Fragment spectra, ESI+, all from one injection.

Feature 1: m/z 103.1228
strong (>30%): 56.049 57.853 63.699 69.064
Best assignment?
Ion formula C5H15N2+; adduct and structure open. This scan alone may not settle the call. The spectrum may be mixed. Retention 1109 s. CE 50.

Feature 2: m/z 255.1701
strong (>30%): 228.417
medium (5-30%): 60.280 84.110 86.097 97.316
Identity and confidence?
Ion formula C13H23N2O3+; adduct and structure open. This scan alone may not settle the call. Some main peaks are unassigned, so the spectrum may be mixed. Retention 1109 s. CE 50.

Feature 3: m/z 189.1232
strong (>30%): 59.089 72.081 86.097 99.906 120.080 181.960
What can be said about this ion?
Ion C8H17N2O3+, likely [M+H]+ of C8H16N2O3; structure open. Retention 1110 s. CE 50.

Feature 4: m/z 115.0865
strong (>30%): 70.065 [C4H8N+ loss of CH3NO]
medium (5-30%): 115.086 [C5H11N2O+ (precursor)]
weak (<5%): 95.864 106.802 110.603
What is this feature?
Ion C5H11N2O+, likely [M+H]+ of C5H10N2O; structure open. Likely class: Carboxylic acids and derivatives. This scan alone may not settle the call. Retention 1110 s. CE 50.
Chance of each structure: 0.39 3-aminopiperidin-2-one, NC1CCCNC1=O as [M+H]+; 0.23 Ornithine, NCCCC(N)C(=O)O as [M+H-H2O]+; 0.38 none of these

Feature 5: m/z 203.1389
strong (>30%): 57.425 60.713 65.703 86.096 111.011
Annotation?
Ion formula C9H19N2O3+; adduct and structure open. This scan alone may not settle the call. Some main peaks are unassigned, so the spectrum may be mixed. Retention 1110 s. CE 50.

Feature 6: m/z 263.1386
strong (>30%): 70.065 [C4H8N+]
medium (5-30%): 51.523 61.308 71.535 73.620 93.270 97.184 104.391 202.353 216.504 217.344 228.401 228.432 245.980
Which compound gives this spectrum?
[M+H]+ of C14H18N2O3; a weak lead is Prolylyphenylalanine, O=C(O)C(Cc1ccccc1)NC(=O)C1CCCN1 or something close to it. Likely class: Carboxylic acids and derivatives. This scan alone may not settle the call. Retention 1110 s. CE 50.
Chance of each structure for C14H18N2O3 [M+H]+: 0.63 Prolylyphenylalanine, O=C(O)C(Cc1ccccc1)NC(=O)C1CCCN1; 0.37 none of these

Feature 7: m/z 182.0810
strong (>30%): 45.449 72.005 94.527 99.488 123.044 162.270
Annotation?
Ion formula C9H12NO3+; adduct and structure open. This scan alone may not settle the call. Some main peaks are unassigned, so the spectrum may be mixed. Retention 1110 s. CE 50.

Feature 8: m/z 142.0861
strong (>30%): 70.065 [C4H8N+ loss of C3H4O2] 96.081 [C6H10N+ loss of CH2O2] 142.086 [C7H12NO2+ (precursor)]
medium (5-30%): 50.164 89.564 97.343
Which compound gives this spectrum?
Ion formula C7H12NO2+; adduct and structure open. Retention 1110 s. CE 50.
Chance of each structure for C7H11NO2 [M+H]+: 0.18 CC1OC(=O)C2CCCN12; 0.82 none of these

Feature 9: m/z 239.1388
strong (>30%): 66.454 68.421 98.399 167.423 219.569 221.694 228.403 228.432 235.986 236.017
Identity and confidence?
Best ion formula, uncertain: C12H19N2O3+. This scan alone may not settle the call. Some main peaks are unassigned, so the spectrum may be mixed. Retention 1110 s. CE 50.

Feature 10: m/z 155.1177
strong (>30%): 49.941 70.066 [C4H8N+ loss of C4H7NO] 86.097 [C5H12N+ loss of C3H3NO] 121.158
Which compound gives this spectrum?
Ion C8H15N2O+, likely [M+H]+ of C8H14N2O; structure open. Retention 1110 s. CE 50.

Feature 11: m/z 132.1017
strong (>30%): 86.096 [C5H12N+ loss of CH2O2]
medium (5-30%): 41.038 [C3H5+ loss of C3H9NO2] 44.049 [C2H6N+ loss of C4H8O2] 56.049 [C3H6N+ loss of C3H8O2] 57.033 [C3H5O+ loss of C3H9NO] 58.029 [C2H4NO+ loss of C4H10O] 69.070 [C5H9+ loss of CH5NO2] 86.060 [C4H8NO+ loss of C2H6O]
weak (<5%): 40.977 43.054 58.065 61.011 68.049 [C4H6N+ loss of C2H8O2] 69.034 84.044 [C4H6NO+ loss of C2H8O] 132.102 [C6H14NO2+ (precursor)]
What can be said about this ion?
[M+H]+ of C6H13NO2; probably Leucine, CC(C)CC(N)C(=O)O or a near isomer. Likely class: Carboxylic acids and derivatives. Retention 1111 s. CE 50.
Chance of each structure for C6H13NO2 [M+H]+: 0.83 Leucine, CC(C)CC(N)C(=O)O; 0.17 none of these

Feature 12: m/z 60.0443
strong (>30%): 43.018 [C2H3O+ loss of NH3] 60.044 [C2H6NO+ (precursor)]
medium (5-30%): 42.034 [C2H4N+ loss of H2O]
weak (<5%): 44.019
What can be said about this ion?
Ion C2H6NO+, likely [M+H]+ of C2H5NO; structure open. Retention 1111 s. CE 50.
Chance of each structure for C2H5NO [M+H]+: 0.40 Acetamide, CC(N)=O; 0.60 none of these

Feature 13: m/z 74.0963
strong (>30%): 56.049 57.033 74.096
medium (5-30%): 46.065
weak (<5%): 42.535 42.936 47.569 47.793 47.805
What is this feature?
Best ion formula, uncertain: C4H12N+. The spectrum may be mixed. Retention 1111 s. CE 50.

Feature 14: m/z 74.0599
strong (>30%): 56.049 [C3H6N+ loss of H2O] 57.033 [C3H5O+ loss of NH3] 74.060 [C3H8NO+ (precursor)]
medium (5-30%): 45.364 46.065 [C2H8N+ loss of CO] 49.561
What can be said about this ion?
Ion C3H8NO+, likely [M+H]+ of C3H7NO; structure open. Retention 1112 s. CE 50.
Chance of each structure for C3H7NO [M+H]+: 0.39 Aminoacetone, CC(=O)CN; 0.09 Propanamide, CCC(N)=O; 0.03 2-aminoprop-2-en-1-ol, C=C(N)CO; 0.49 none of these

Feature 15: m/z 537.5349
strong (>30%): 282.279 [C18H36NO+]
medium (5-30%): 57.070 [C4H9+] 130.999 195.888 200.960 281.295 [C18H37N2+] 336.311
Which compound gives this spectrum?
[M+H]+ of C34H68N2O2; a weak lead is N-[2-(hexadecanoylamino)ethyl]hexadecanamide, CCCCCCCCCCCCCCCC(=O)NCCNC(=O)CCCCCCCCCCCCCCC or something close to it. Likely class: Fatty Acyls. Retention 1112 s. CE 50.
Chance of each structure for C34H68N2O2 [M+H]+: 0.57 N-[2-(hexadecanoylamino)ethyl]hexadecanamide, CCCCCCCCCCCCCCCC(=O)NCCNC(=O)CCCCCCCCCCCCCCC; 0.05 2-hexyl-N-[2-(2-hexyldecanoylamino)ethyl]decanamide, CCCCCCCCC(CCCCCC)C(=O)NCCNC(=O)C(CCCCCC)CCCCCCCC; 0.38 none of these

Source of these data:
Source: Escherichia coli
Mass spectrometer: Thermo Orbitrap Exploris 240
Time: 0 h
Strain: clinical isolate
Dose: 4x MIC
Material: culture supernatant
Title: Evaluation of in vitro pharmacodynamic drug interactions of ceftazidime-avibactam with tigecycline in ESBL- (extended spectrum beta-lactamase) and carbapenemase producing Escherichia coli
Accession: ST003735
